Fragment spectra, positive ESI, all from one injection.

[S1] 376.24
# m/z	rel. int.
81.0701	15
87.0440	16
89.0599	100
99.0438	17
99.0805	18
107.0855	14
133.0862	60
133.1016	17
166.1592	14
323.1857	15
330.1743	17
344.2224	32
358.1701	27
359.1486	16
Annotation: Fragments with one fitting formula: 166.1592 C11H20N+, 133.1016 C10H13+, 133.0862 C6H13O3+, 107.0855 C8H11+, 99.0805 C6H11O+, 99.0438 C5H7O2+, 89.0599 C4H9O2+, 87.0440 C4H7O2+, 81.0701 C6H9+. Formula: undetermined. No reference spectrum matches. RT 6.0 min.

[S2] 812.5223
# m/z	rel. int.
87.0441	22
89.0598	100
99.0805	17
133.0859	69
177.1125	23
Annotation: Fragments with one fitting formula: 133.0859 C6H13O3+, 99.0805 C6H11O+, 89.0598 C4H9O2+, 87.0441 C4H7O2+. Formula: undetermined. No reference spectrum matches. RT 6.0 min.

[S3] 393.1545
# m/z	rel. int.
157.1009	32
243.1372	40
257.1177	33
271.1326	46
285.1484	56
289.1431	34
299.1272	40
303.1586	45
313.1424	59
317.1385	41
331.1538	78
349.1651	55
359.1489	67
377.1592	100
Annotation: Fragments with one fitting formula: 157.1009 C12H13+. Formula: undetermined. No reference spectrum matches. RT 6.0 min.

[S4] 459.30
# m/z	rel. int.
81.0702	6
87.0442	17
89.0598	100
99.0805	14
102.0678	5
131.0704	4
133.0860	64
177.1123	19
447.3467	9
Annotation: Fragments with one fitting formula: 133.0860 C6H13O3+, 99.0805 C6H11O+, 89.0598 C4H9O2+, 87.0442 C4H7O2+, 81.0702 C6H9+. Formula: undetermined. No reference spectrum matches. RT 6.1 min.

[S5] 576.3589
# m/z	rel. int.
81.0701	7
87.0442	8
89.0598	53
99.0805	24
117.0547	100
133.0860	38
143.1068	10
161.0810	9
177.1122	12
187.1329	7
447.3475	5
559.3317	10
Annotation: Fragments with one fitting formula: 161.0810 C7H13O4+, 143.1068 C8H15O2+, 133.0860 C6H13O3+, 117.0547 C5H9O3+, 99.0805 C6H11O+, 89.0598 C4H9O2+, 87.0442 C4H7O2+, 81.0701 C6H9+. Formula: undetermined. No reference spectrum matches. RT 6.1 min.

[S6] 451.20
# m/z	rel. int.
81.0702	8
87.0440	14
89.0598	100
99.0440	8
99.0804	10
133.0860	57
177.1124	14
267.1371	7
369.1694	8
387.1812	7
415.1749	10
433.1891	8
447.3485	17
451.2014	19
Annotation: Fragments with one fitting formula: 133.0860 C6H13O3+, 99.0804 C6H11O+, 99.0440 C5H7O2+, 89.0598 C4H9O2+, 87.0440 C4H7O2+, 81.0702 C6H9+. Formula: undetermined. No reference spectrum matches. RT 6.1 min.

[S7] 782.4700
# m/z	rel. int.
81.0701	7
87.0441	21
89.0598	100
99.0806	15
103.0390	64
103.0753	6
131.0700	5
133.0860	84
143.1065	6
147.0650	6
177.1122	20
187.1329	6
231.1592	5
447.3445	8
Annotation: Fragments with one fitting formula: 147.0650 C6H11O4+, 143.1065 C8H15O2+, 133.0860 C6H13O3+, 131.0700 C6H11O3+, 103.0753 C5H11O2+, 103.0390 C4H7O3+, 99.0806 C6H11O+, 89.0598 C4H9O2+, 87.0441 C4H7O2+, 81.0701 C6H9+. Formula: undetermined. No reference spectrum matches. RT 6.1 min.

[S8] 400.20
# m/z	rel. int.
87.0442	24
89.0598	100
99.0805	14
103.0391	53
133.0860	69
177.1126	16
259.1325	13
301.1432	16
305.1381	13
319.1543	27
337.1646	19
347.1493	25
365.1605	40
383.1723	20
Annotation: Fragments with one fitting formula: 133.0860 C6H13O3+, 103.0391 C4H7O3+, 99.0805 C6H11O+, 89.0598 C4H9O2+, 87.0442 C4H7O2+. Formula: undetermined. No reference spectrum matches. RT 6.0 min.

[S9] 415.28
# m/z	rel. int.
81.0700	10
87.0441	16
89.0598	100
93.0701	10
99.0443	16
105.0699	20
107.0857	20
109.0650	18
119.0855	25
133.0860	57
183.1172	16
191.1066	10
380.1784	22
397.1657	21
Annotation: Fragments with one fitting formula: 133.0860 C6H13O3+, 119.0855 C9H11+, 109.0650 C7H9O+, 107.0857 C8H11+, 105.0699 C8H9+, 99.0443 C5H7O2+, 93.0701 C7H9+, 89.0598 C4H9O2+, 87.0441 C4H7O2+, 81.0700 C6H9+. Formula: undetermined. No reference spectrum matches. RT 6.1 min.

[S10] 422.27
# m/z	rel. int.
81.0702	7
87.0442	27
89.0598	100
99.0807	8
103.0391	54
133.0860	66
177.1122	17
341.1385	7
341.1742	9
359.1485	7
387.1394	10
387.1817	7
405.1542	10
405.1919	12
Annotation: Fragments with one fitting formula: 133.0860 C6H13O3+, 103.0391 C4H7O3+, 99.0807 C6H11O+, 89.0598 C4H9O2+, 87.0442 C4H7O2+, 81.0702 C6H9+. Formula: undetermined. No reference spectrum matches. RT 6.2 min.

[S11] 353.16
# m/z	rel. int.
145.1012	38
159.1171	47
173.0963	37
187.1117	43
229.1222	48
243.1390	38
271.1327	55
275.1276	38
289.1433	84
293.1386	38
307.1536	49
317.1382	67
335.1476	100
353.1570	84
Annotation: Fragments with one fitting formula: 159.1171 C12H15+, 145.1012 C11H13+. Formula: undetermined. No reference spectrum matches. RT 6.1 min.

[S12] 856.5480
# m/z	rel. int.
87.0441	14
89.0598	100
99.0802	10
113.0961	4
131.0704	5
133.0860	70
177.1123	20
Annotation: Fragments with one fitting formula: 133.0860 C6H13O3+, 131.0704 C6H11O3+, 99.0802 C6H11O+, 89.0598 C4H9O2+, 87.0441 C4H7O2+. Formula: undetermined. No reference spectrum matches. RT 6.1 min.

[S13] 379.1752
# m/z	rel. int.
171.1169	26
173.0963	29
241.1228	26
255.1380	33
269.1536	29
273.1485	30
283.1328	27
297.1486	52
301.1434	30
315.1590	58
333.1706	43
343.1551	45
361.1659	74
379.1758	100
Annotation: Fragments with one fitting formula: 171.1169 C13H15+. Formula: undetermined. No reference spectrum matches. RT 6.1 min.

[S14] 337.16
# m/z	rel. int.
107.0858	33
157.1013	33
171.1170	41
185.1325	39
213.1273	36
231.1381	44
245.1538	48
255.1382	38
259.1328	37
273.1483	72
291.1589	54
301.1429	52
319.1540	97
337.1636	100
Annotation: Likely calcium adduct ion: CaC13H31NO4S+. RT 6.1 min.

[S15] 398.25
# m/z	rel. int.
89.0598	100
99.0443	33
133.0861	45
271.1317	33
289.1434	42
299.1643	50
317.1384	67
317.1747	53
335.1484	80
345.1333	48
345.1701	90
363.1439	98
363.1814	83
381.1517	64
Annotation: Fragments with one fitting formula: 133.0861 C6H13O3+, 99.0443 C5H7O2+, 89.0598 C4H9O2+. Formula: undetermined. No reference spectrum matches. RT 6.1 min.

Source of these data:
Source given for the study: environmental samples
MS platform: Q Exactive
Preparation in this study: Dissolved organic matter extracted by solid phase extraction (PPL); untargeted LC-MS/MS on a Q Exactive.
Setting: coral reef incubation experiment
Material: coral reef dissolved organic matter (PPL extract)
Extract: solid phase extraction PPL
Dataset: Coral reef DOM - REACTOME Hawaii 2017
MassIVE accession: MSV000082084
